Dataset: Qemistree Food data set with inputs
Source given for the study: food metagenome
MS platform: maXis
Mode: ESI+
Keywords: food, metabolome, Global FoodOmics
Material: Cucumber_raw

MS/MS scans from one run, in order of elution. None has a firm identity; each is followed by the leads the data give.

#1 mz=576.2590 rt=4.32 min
130.0500 254 C5H8NO3+
131.0851 81 C10H11+
145.0609 544 C5H9N2O3+
147.1172 129 C11H15+
162.0217 511 C5H8NO3S+
177.0333 296
179.0489 999
180.0514 63
187.1496 91
195.0457 78
199.0708 161 C8H11N2O4+
215.1434 75 C15H19O+
233.0594 355
233.1549 254
245.0598 82
251.1646 236 C15H23O3+
256.0942 96
274.1052 135 C7H20N3O6S+
291.0630 80 C10H15N2O6S+
308.0917 680
309.0953 99
326.1810 70 C13H28NO8+
Ion C25H42N3O10S+, likely [M+H]+ of C25H41N3O10S; structure open.

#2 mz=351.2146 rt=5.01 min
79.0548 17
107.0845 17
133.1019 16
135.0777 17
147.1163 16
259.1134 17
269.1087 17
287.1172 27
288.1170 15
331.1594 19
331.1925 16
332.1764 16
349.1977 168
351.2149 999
Low-mass fragments fit 147.1163 C11H15+, 133.1019 C10H13+, 79.0548 C6H7+. Candidate ion formulas, none certain: C24H31S+, score 0.14.

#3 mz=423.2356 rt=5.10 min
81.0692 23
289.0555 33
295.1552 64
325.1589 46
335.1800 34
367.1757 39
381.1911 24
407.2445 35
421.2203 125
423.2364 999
Best ion formula, uncertain: C21H36NaO7+.

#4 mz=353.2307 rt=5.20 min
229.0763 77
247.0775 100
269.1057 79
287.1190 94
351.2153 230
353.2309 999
Best ion formula, uncertain: C18H34NaO5+.

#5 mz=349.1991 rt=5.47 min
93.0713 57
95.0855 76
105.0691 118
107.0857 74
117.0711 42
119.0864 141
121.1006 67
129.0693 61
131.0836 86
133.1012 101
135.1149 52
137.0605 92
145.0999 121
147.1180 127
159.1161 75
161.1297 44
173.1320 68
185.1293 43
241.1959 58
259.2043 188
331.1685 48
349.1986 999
Low-mass fragments fit 173.1320 C13H17+, 159.1161 C12H15+, 137.0605 C8H9O2+, 133.1012 C10H13+, 129.0693 C10H9+, 121.1006 C9H13+, 107.0857 C8H11+, 105.0691 C8H9+, 95.0855 C7H11+.

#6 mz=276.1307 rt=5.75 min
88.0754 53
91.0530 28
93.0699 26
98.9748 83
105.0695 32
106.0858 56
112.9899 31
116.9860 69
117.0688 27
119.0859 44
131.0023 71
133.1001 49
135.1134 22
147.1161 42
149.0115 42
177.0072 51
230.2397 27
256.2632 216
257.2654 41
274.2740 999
Low-mass fragments fit 106.0858 C4H12NO2+, 88.0754 C4H10NO+.

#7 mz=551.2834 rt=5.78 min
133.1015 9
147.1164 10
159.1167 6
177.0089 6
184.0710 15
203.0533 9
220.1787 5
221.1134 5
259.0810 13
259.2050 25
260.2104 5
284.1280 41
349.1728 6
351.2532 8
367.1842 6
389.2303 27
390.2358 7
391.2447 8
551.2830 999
Precursor loses C6H10O5 to 389.2303. Low-mass fragments fit 159.1167 C12H15+, 147.1164 C11H15+, 133.1015 C10H13+.

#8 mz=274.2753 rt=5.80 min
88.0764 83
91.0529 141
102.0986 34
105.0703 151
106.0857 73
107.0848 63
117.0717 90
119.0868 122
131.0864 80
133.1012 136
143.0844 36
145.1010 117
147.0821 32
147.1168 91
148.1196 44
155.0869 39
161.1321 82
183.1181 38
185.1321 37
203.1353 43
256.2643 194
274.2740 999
Best ion formula, uncertain: C16H36NO2+.

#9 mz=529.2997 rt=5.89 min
105.0696 130 C8H9+
119.0852 337 C9H11+
121.1030 183
131.0855 160 C10H11+
133.1003 202 C10H13+
145.1013 116 C11H13+
147.1156 158
149.0961 267 C10H13O+
157.1010 129 C12H13+
173.1313 125
184.0715 146
219.1738 798 C15H23O+
220.1792 167
239.1813 133
257.1895 209 C18H25O+
275.2012 898 C18H27O2+
276.2067 277
309.2077 349
349.1684 129
349.2383 999 C21H33O4+ loss of C6H12O6
350.2379 186
367.1768 155 C19H27O7+ loss of C8H18O3
Ion C27H45O10+, likely [M+H]+ of C27H44O10; structure open.

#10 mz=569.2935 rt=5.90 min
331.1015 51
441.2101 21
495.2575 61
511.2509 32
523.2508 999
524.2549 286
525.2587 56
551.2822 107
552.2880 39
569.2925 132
Precursor loses H2O to 551.2822, C2H6O to 523.2508.

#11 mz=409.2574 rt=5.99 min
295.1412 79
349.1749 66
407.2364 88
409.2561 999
Best ion formula, uncertain: C21H38NaO6+. A better scan would help confirm this.

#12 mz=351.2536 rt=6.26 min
79.0545 216 C6H7+
91.0544 277 C7H7+
93.0701 635 C7H9+
95.0853 207 C7H11+
105.0693 523 C8H9+
107.0852 475 C8H11+
117.0703 147 C9H9+
119.0848 536 C9H11+
121.1009 576 C9H13+
131.0850 215 C10H11+
133.1007 785 C10H13+
135.1167 604 C10H15+
143.0861 155 C11H11+
145.1000 230
147.1163 604 C11H15+
149.1325 229 C11H17+
159.1167 182 C12H15+ loss of C9H20O4
161.1326 270 C12H17+ loss of C9H18O4
185.1324 161 C14H17+ loss of C7H18O4
241.1949 165 C18H25+ loss of C3H10O4
259.2059 999 C18H27O+ loss of C3H8O3
260.2081 146
Ion C21H35O4+, likely [M+H]+ of C21H34O4; structure open.

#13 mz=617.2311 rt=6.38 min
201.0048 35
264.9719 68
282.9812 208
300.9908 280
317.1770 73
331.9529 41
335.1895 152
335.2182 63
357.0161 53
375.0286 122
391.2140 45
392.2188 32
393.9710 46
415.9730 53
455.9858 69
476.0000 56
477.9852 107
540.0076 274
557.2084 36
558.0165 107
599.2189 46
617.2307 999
Precursor loses H2O to 599.2189, C2H4O2 to 557.2084.

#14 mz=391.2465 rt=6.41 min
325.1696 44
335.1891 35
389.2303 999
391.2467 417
The ion is C21H36NaO5+.

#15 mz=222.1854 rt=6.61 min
81.0335 185 C5H5O+ loss of C9H19N
81.0697 58 C6H9+ loss of C8H15NO
95.0496 124 C6H7O+ loss of C8H17N
98.0604 291 C5H8NO+ loss of C9H16
107.0875 59
108.0806 43 C7H10N+ loss of C7H14O
110.0953 115
123.1167 32 C9H15+ loss of C5H9NO
124.0747 175 C7H10NO+ loss of C7H14
125.0785 37
133.1005 46 C10H13+ loss of C4H11NO
137.0810 45
138.0922 42 C8H12NO+ loss of C6H12
150.0906 125 C9H12NO+ loss of C5H12
151.1079 64
152.1088 109
165.1106 39
168.1743 73 C11H22N+ loss of C3H2O
194.1907 86 C13H24N+ loss of CO
222.1860 999 precursor
Probably FA 10:2 amide of pyrrolidine, C14H23NO, as [M+H]+.

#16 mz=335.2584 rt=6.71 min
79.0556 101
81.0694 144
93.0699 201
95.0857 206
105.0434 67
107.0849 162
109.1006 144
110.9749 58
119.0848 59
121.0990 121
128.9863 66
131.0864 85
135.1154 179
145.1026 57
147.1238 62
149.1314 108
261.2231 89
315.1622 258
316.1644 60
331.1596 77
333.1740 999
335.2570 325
The ion is C21H35O3+.

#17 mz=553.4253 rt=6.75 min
107.0854 108 C8H11+
119.0857 85 C9H11+
121.1011 96 C9H13+
131.0850 108 C10H11+
133.1003 118 C10H13+
135.1183 116
145.1008 128 C11H13+
157.1027 155
159.1174 125 C12H15+
169.0995 89
185.1334 158 C14H17+
199.1474 138 C15H19+
201.1649 84
301.2152 88 C20H29O2+
313.2171 108 C21H29O2+
327.2316 106 C22H31O2+
341.2514 135
370.2857 97 C25H38O2+•
445.3330 87 C28H45O4+ loss of C8H12
483.3497 89
535.4136 166 C36H55O3+ loss of H2O
553.4247 999 precursor
Best ion formula, uncertain: C36H57O4+.

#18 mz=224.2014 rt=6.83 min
67.0549 67 C5H7+ loss of C9H19NO
72.0440 58 C3H6NO+ loss of C11H20
81.0336 310 C5H5O+ loss of C9H21N
81.0693 200 C6H9+ loss of C8H17NO
83.0851 135 C6H11+ loss of C8H15NO
84.0460 80
91.0532 56
95.0496 220 C6H7O+ loss of C8H19N
98.0589 236
100.1101 85
105.0703 98 C8H9+ loss of C6H17NO
109.0618 67
109.0989 57
112.0761 117 C6H10NO+ loss of C8H16
123.1146 75
126.0931 79
133.1015 59
150.1231 57
151.1117 178 C10H15O+ loss of C4H11N
154.1244 148
168.1387 485 C10H18NO+ loss of C4H8
224.2016 999 precursor
Probably FA 10:2 amide of isobutylamine, C14H25NO, as [M+H]+.

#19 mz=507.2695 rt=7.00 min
95.0823 28
107.0878 29
176.9916 64 C3H7NaO5P+
195.0035 999 C3H9NaO6P+
219.2093 32
239.2384 49
291.1272 28
309.1297 57
313.1432 26
313.2740 654 C19H37O3+ loss of C3H8NaO6P
314.2757 205
315.2766 33
327.1493 27
333.1767 28
351.1868 26
364.9682 27
507.2744 71 precursor
Probably LPG 16:0, C22H45O9P, as [M+Na]+.

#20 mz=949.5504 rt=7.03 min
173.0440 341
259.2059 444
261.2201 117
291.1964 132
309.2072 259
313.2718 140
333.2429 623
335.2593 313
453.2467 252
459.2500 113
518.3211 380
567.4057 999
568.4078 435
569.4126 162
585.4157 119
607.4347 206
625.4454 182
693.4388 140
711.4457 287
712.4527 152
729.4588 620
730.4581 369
Precursor loses C12H20O10 to 625.4454.

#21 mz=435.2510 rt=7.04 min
81.0699 62 C6H9+
93.0694 30
95.0853 97 C7H11+
98.9838 146 H4O4P+
107.0861 31
109.1009 92 C8H13+
121.1011 40
123.1168 50 C9H15+
133.1007 39
135.1167 38
137.1327 38
147.1160 43 C11H15+
149.1320 31
155.0107 113 C3H8O5P+
161.1322 39
173.0204 90 C3H10O6P+
245.2260 51 C18H29+ loss of C3H11O7P
263.2369 119 C18H31O+ loss of C3H9O6P
264.2393 27
337.2740 999 C21H37O3+ loss of H3PO4
338.2768 246
339.2799 32
A weak lead: LPA 18:2, C21H39O7P, [M+H]+.

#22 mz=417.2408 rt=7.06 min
79.0552 69 C6H7+
81.0703 107 C6H9+
93.0682 60
95.0847 242 C7H11+
98.9840 178 H4O4P+
109.1032 145
119.0873 63
121.1020 127 C9H13+
123.1170 110 C9H15+
133.0999 96
137.1311 95
147.1157 73
149.1331 97 C11H17+
155.0106 999 C3H8O5P+
207.1734 52 C14H23O+
245.2238 95
246.2304 60
263.2365 213 C18H31O+ loss of C3H7O5P
264.2407 71
Best ion formula, uncertain: C21H38O6P+.
Structure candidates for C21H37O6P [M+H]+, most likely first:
  CPA(18:2(9Z,12Z)/0:0), CCCCCC=CCC=CCCCCCCCC(=O)OCC1COP(=O)(O)O1 (0.43)
  other (0.57)
